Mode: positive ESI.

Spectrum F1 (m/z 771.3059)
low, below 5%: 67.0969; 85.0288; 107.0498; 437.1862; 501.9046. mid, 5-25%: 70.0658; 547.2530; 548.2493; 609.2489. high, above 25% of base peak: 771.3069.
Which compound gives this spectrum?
Low-mass fragments fit 107.0498 C7H7O+, 85.0288 C4H5O2+, 70.0658 C4H8N+. RT 10.4 min.

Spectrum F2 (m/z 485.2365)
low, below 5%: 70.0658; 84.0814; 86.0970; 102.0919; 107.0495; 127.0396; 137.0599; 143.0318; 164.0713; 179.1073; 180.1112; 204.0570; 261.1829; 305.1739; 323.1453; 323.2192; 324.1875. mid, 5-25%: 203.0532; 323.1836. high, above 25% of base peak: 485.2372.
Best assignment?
Likely formula C22H38O10 ([M+Na]+, ion C22H38NaO10+). RT 10.5 min.

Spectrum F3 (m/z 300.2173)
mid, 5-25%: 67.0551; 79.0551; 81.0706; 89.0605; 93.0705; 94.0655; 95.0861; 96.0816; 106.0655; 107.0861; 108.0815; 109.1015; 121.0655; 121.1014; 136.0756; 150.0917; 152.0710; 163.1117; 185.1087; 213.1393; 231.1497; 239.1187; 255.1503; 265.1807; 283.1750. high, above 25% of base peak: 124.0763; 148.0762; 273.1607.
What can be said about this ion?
Tentative composition C16H30NO4+. Confidence 0.81. RT 10.6 min.
Annotated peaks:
  67.0551: C5H7+
  79.0551: C6H7+
  81.0706: C6H9+
  93.0705: C7H9+
  94.0655: C6H8N+
  95.0861: C7H11+
  96.0816: C6H10N+
  106.0655: C7H8N+ loss of C9H22O4
  107.0861: C8H11+ loss of C8H19NO4
  108.0815: C7H10N+ loss of C9H20O4
  109.1015: C8H13+ loss of C8H17NO4
  121.0655: C8H9O+ loss of C8H21NO3
  121.1014: C9H13+ loss of C7H17NO4
  124.0763: C7H10NO+ loss of C9H20O3
  136.0756: C8H10NO+ loss of C8H20O3
  148.0762: C9H10NO+ loss of C7H20O3
  150.0917: C9H12NO+ loss of C7H18O3
  152.0710: C8H10NO2+ loss of C8H20O2
  163.1117: C11H15O+ loss of C5H15NO3
  265.1807: C16H25O3+ loss of H2O + NH3

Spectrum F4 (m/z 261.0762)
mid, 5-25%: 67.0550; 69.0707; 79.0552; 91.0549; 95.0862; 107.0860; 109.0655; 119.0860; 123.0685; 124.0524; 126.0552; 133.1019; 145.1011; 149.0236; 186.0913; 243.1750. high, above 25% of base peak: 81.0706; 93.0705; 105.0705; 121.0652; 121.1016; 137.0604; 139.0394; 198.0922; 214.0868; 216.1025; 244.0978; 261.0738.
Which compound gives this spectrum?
Tentative composition C14H13O5+. This ion alone may not settle the call. RT 10.6 min.

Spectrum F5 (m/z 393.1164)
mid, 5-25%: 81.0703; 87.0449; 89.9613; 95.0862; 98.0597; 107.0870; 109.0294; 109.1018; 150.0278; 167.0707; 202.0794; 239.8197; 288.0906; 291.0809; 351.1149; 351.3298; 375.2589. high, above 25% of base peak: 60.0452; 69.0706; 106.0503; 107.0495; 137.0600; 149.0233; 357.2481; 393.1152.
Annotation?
Likely formula C17H22O9 ([M+Na]+, ion C17H22NaO9+). This scan alone may not settle the call. Confidence 0.92. RT 10.5 min.
Annotated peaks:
  69.0706: C5H9+
  81.0703: C6H9+
  87.0449: C4H7O2+
  95.0862: C7H11+
  107.0495: C7H7O+
  107.0870: C8H11+
  109.0294: C6H5O2+
  109.1018: C8H13+
  137.0600: C8H9O2+
  149.0233: C8H5O3+
  167.0707: C9H11O3+
  202.0794: C16H10+•
  393.1152: C17H22NaO9+ precursor
Structure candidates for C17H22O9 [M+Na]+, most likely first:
  15% O=C(O)CC(=O)OCC1OC(OCCc2ccccc2)C(O)C(O)C1O (in silico)
  85% something else

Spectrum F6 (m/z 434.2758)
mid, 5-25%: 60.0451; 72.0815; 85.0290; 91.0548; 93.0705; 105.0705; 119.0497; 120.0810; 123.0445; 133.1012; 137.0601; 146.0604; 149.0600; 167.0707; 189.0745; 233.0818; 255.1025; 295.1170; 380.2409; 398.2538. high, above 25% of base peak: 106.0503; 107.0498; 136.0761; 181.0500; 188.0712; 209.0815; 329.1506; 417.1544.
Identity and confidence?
Likely formula C21H39NO8 ([M+H]+, ion C21H40NO8+). This scan alone may not settle the call. Confidence 0.73. RT 10.6 min.
Annotated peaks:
  60.0451: C2H6NO+
  72.0815: C4H10N+
  85.0290: C4H5O2+
  91.0548: C7H7+
  93.0705: C7H9+
  105.0705: C8H9+
  106.0503: C3H8NO3+
  107.0498: C7H7O+
  119.0497: C8H7O+
  120.0810: C8H10N+
  123.0445: C7H7O2+
  133.1012: C10H13+
  136.0761: C8H10NO+
  137.0601: C8H9O2+
  146.0604: C9H8NO+
  149.0600: C9H9O2+
  167.0707: C9H11O3+
  181.0500: C9H9O4+
  188.0712: C11H10NO2+
  209.0815: C11H13O4+
  233.0818: C13H13O4+

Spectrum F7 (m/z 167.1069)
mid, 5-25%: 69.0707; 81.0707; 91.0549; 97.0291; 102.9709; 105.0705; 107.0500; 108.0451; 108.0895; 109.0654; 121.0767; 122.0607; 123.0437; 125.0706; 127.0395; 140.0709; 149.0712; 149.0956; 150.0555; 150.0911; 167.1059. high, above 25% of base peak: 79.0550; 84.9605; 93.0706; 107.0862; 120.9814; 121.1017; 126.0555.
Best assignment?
Likely formula C10H14O2 ([M+H]+, ion C10H15O2+). RT 10.4 min.

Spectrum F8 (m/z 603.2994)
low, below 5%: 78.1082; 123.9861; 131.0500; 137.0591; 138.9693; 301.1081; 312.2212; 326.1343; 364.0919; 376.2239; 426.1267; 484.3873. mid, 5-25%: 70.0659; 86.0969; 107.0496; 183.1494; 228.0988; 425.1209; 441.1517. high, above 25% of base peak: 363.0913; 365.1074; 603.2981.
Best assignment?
Low-mass fragments fit 107.0496 C7H7O+, 86.0969 C5H12N+, 70.0659 C4H8N+. RT 10.4 min.

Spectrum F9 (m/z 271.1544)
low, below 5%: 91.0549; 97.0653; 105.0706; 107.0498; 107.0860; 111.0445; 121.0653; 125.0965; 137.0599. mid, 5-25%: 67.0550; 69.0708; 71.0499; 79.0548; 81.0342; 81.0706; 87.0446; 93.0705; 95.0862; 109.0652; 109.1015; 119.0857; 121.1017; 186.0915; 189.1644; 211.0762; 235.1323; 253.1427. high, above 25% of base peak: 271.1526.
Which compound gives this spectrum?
Precursor loses C6H10O4 to 125.0965, C6H10O5 to 109.1015. Low-mass fragments fit 125.0965 C8H13O+, 121.1017 C9H13+, 121.0653 C8H9O+, 119.0857 C9H11+, 111.0445 C6H7O2+, 109.1015 C8H13+, 109.0652 C7H9O+, 107.0860 C8H11+, 107.0498 C7H7O+, 105.0706 C8H9+, 97.0653 C6H9O+, 95.0862 C7H11+, 93.0705 C7H9+, 91.0549 C7H7+, 87.0446 C4H7O2+, 81.0706 C6H9+, 81.0342 C5H5O+, 79.0548 C6H7+, 71.0499 C4H7O+, 67.0550 C5H7+. RT 10.5 min.

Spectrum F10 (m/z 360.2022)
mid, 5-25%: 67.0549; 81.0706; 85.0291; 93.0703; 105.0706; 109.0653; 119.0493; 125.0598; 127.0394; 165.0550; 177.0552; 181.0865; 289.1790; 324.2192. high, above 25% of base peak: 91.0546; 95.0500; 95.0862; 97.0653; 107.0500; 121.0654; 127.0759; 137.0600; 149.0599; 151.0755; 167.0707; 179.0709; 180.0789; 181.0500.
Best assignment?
Likely formula C17H26O7 ([M+NH4]+, ion C17H30NO7+). Confidence 0.84. RT 10.6 min.
Annotated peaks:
  67.0549: C5H7+
  81.0706: C6H9+
  85.0291: C4H5O2+
  91.0546: C7H7+
  93.0703: C7H9+
  95.0500: C6H7O+
  95.0862: C7H11+
  97.0653: C6H9O+
  105.0706: C8H9+
  107.0500: C7H7O+
  109.0653: C7H9O+
  119.0493: C8H7O+
  121.0654: C8H9O+
  125.0598: C7H9O2+
  127.0394: C6H7O3+
  127.0759: C7H11O2+
  137.0600: C8H9O2+
  149.0599: C9H9O2+
  151.0755: C9H11O2+
  165.0550: C9H9O3+ loss of C8H21NO4
  167.0707: C9H11O3+ loss of C8H19NO4
  177.0552: C10H9O3+ loss of C7H21NO4
  179.0709: C10H11O3+ loss of C7H19NO4
  180.0789: C10H12O3+•
  181.0500: C9H9O4+ loss of C8H21NO3
  181.0865: C10H13O3+ loss of C7H17NO4

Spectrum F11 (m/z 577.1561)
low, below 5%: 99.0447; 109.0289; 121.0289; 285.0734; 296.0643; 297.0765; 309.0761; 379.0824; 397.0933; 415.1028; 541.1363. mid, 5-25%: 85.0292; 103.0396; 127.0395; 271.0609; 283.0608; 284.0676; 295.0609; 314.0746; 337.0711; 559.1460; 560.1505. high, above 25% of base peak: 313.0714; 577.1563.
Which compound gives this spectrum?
Tentatively Vitexin 6''-(3-hydroxy-3-methylglutarate), CC(O)(CC(=O)O)CC(=O)OCC1OC(c2c(O)cc(O)c3c(=O)cc(-c4ccc(O)cc4)oc23)C(O)C(O)C1O or a related isomer (C27H28O14, [M+H]+). Confidence 0.51. RT 10.5 min.
Annotated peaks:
  85.0292: C4H5O2+
  99.0447: C5H7O2+
  103.0396: C4H7O3+
  121.0289: C7H5O2+
  127.0395: C6H7O3+
  271.0609: C15H11O5+
  283.0608: C16H11O5+
  295.0609: C17H11O5+
  313.0714: C17H13O6+
  379.0824: C21H15O7+ loss of C6H14O7
  559.1460: C27H27O13+ loss of H2O
  577.1563: C27H29O14+ precursor
Structure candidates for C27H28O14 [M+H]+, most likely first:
  34% Vitexin 6''-(3-hydroxy-3-methylglutarate), CC(O)(CC(=O)O)CC(=O)OCC1OC(c2c(O)cc(O)c3c(=O)cc(-c4ccc(O)cc4)oc23)C(O)C(O)C1O
  66% something else

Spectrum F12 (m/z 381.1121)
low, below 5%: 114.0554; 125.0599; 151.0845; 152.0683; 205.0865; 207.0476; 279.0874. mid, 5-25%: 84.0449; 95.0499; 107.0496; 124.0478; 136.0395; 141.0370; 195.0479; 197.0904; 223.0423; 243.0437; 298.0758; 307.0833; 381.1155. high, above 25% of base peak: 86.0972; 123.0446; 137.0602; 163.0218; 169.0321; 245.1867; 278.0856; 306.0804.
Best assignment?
Tentative composition C17H21N2O6S+. This scan alone may not settle the call. Confidence 0.77. RT 10.4 min.
Annotated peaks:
  84.0449: C4H6NO+
  86.0972: C5H12N+
  95.0499: C6H7O+
  107.0496: C7H7O+
  123.0446: C7H7O2+
  136.0395: C7H6NO2+
  137.0602: C8H9O2+
  141.0370: C7H9OS+
  163.0218: C9H7OS+
  169.0321: C8H9O2S+
  195.0479: C10H11O2S+ loss of C7H10N2O4
  278.0856: C14H16NO3S+ loss of C3H5NO3
  298.0758: C13H16NO5S+ loss of C4H5NO
  306.0804: C15H16NO4S+ loss of C2H5NO2
  381.1155: C17H21N2O6S+ precursor

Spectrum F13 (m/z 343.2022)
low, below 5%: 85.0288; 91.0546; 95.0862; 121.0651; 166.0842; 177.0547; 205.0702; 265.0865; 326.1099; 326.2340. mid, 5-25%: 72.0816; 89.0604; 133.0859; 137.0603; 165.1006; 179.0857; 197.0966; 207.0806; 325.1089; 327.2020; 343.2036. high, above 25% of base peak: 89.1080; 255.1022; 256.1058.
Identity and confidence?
Likely formula C20H26N2O3 ([M+H]+, ion C20H27N2O3+). Confidence 0.70. RT 10.6 min.
Annotated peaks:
  72.0816: C4H10N+
  85.0288: C4H5O2+
  89.1080: C4H13N2+
  121.0651: C8H9O+
  137.0603: C8H9O2+
  179.0857: C14H11+ loss of C6H16N2O3
  197.0966: C14H13O+ loss of C6H14N2O2
  255.1022: C16H15O3+ loss of C4H12N2
  343.2036: C20H27N2O3+ precursor

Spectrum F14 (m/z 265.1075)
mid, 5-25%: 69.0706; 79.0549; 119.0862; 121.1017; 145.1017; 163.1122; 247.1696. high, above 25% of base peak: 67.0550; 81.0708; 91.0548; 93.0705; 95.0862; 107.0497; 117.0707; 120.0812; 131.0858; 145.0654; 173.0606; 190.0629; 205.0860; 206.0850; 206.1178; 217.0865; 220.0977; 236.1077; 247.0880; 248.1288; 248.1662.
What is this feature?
Precursor loses C2H4O2 to 205.0860. Low-mass fragments fit 163.1122 C11H15O+, 145.1017 C11H13+, 131.0858 C10H11+, 121.1017 C9H13+, 120.0812 C8H10N+, 119.0862 C9H11+, 117.0707 C9H9+, 107.0497 C7H7O+, 95.0862 C7H11+, 93.0705 C7H9+, 91.0548 C7H7+, 81.0708 C6H9+, 79.0549 C6H7+, 69.0706 C5H9+, 67.0550 C5H7+. RT 10.6 min.

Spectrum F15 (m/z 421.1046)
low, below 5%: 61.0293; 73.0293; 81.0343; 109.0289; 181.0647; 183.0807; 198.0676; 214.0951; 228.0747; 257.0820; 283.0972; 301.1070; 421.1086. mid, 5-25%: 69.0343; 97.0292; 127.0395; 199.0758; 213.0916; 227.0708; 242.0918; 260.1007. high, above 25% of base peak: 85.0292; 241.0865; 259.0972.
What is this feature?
Low-mass fragments fit 127.0395 C6H7O3+, 97.0292 C5H5O2+, 85.0292 C4H5O2+, 69.0343 C4H5O+. RT 10.4 min.

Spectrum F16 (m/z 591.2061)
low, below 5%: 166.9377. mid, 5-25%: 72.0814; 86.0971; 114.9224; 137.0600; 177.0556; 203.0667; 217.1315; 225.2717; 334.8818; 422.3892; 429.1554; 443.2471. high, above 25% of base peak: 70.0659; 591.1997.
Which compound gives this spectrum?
Precursor loses C6H10O5 to 429.1554. Low-mass fragments fit 86.0971 C5H12N+, 72.0814 C4H10N+, 70.0659 C4H8N+. RT 10.5 min.

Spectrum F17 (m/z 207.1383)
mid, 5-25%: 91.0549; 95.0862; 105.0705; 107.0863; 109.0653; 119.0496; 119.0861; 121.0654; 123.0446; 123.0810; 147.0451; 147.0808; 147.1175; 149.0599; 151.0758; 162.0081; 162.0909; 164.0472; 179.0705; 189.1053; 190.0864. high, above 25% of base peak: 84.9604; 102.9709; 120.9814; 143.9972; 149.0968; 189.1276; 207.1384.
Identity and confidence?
Ion formula C13H19O2+; adduct and structure open. Confidence 0.95. RT 10.6 min.
Annotated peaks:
  91.0549: C7H7+ loss of C6H12O2
  95.0862: C7H11+ loss of C6H8O2
  105.0705: C8H9+ loss of C5H10O2
  107.0863: C8H11+ loss of C5H8O2
  109.0653: C7H9O+ loss of C6H10O
  119.0496: C8H7O+ loss of C5H12O
  119.0861: C9H11+ loss of C4H8O2
  121.0654: C8H9O+ loss of C5H10O
  123.0446: C7H7O2+ loss of C6H12
  123.0810: C8H11O+ loss of C5H8O
  147.0808: C10H11O+ loss of C3H8O
  147.1175: C11H15+ loss of C2H4O2
  149.0599: C9H9O2+ loss of C4H10
  149.0968: C10H13O+ loss of C3H6O
  151.0758: C9H11O2+ loss of C4H8
  189.1276: C13H17O+ loss of H2O
  207.1384: C13H19O2+ precursor

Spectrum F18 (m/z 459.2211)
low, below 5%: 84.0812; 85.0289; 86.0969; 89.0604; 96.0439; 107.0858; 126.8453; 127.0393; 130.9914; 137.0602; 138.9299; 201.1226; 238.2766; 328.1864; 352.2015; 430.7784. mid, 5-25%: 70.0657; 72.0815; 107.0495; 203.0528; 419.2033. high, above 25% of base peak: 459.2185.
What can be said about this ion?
Low-mass fragments fit 127.0393 C6H7O3+, 107.0858 C8H11+, 107.0495 C7H7O+, 89.0604 C4H9O2+, 86.0969 C5H12N+, 85.0289 C4H5O2+, 84.0812 C5H10N+, 72.0815 C4H10N+, 70.0657 C4H8N+. RT 10.5 min.

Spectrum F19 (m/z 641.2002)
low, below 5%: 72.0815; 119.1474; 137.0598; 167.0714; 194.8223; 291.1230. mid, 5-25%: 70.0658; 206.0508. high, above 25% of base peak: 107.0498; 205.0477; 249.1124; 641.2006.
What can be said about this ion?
Low-mass fragments fit 167.0714 C9H11O3+, 107.0498 C7H7O+, 72.0815 C4H10N+, 70.0658 C4H8N+. RT 10.6 min.

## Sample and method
Organism or sample type: Cyrtopodium glutiniferum
Mass spectrometer: Q Exactive Plus
Preparation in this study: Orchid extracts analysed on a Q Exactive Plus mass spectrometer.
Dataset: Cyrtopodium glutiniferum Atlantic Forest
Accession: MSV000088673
